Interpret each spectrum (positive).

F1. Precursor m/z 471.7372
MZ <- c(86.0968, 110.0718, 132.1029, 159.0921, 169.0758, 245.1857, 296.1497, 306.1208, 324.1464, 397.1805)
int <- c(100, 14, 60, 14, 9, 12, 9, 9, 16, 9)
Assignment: By mass alone: 159.0921 C10H11N2+, 86.0968 C5H12N+. Possible markers: 86.0968 (leucine or isoleucine immonium). It comes off at 213 s.

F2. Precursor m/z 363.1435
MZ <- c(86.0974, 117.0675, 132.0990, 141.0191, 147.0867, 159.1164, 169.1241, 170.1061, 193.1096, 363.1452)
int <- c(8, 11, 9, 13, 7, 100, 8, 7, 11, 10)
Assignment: Ion formula probably C19H23O7+. Estimated probability 0.55. It comes off at 213 s.
Peaks:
- 141.0191 C6H5O4+
- 159.1164 C12H15+
- 363.1452 precursor

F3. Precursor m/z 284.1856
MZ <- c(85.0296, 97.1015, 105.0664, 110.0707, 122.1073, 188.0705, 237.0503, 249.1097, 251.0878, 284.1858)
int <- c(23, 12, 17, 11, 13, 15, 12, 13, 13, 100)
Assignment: Ion formula probably C15H26NO4+. This scan alone may not settle the call. It comes off at 207 s.

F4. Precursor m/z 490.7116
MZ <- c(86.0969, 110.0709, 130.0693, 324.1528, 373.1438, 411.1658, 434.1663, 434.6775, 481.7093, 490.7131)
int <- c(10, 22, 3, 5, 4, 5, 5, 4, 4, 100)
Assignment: By mass alone: 110.0709 C5H8N3+, 86.0969 C5H12N+. Possible markers: 110.0709 (histidine immonium), 86.0969 (leucine or isoleucine immonium). It comes off at 214 s.

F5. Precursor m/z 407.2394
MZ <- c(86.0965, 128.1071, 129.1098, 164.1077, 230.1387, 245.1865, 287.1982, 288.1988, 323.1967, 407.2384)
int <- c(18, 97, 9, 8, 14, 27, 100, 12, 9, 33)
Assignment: Precursor loses C6H10O5 to 245.1865. By mass alone: 164.1077 C10H14NO+, 128.1071 C7H14NO+, 86.0965 C5H12N+. Possible markers: 86.0965 (leucine or isoleucine immonium). It comes off at 215 s.

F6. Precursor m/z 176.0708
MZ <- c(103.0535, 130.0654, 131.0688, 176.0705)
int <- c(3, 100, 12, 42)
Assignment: [M+H]+ of C10H9NO2, probably Indole-3-acetic acid, O=C(O)Cc1c[nH]c2ccccc12. This scan alone may not settle the call. Estimated probability 0.77. It comes off at 214 s.
Chance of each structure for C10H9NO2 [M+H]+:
- Indole-3-acetic acid, O=C(O)Cc1c[nH]c2ccccc12, p=0.77
- not listed, p=0.23
Peaks:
- 130.0654 C9H8N+ indolylmethyl (quinolinium)
- 176.0705 precursor

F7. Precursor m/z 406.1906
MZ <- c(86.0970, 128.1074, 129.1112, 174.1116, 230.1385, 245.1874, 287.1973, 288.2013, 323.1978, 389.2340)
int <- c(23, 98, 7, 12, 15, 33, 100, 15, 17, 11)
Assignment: By mass alone: 128.1074 C7H14NO+, 86.0970 C5H12N+. Possible markers: 86.0970 (leucine or isoleucine immonium). It comes off at 214 s.

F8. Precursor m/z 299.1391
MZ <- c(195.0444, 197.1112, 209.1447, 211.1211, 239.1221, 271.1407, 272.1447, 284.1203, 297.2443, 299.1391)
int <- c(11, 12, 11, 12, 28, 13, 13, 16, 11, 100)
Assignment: Ion formula probably C17H19N2O3+. It comes off at 209 s.

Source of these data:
Source: Homo sapiens
MS platform: maXis 4G
Preparation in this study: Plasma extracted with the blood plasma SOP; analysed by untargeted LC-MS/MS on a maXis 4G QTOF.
Clinical group: healthy
Material: blood plasma
Study: Nobel twin study blood plasma
Repository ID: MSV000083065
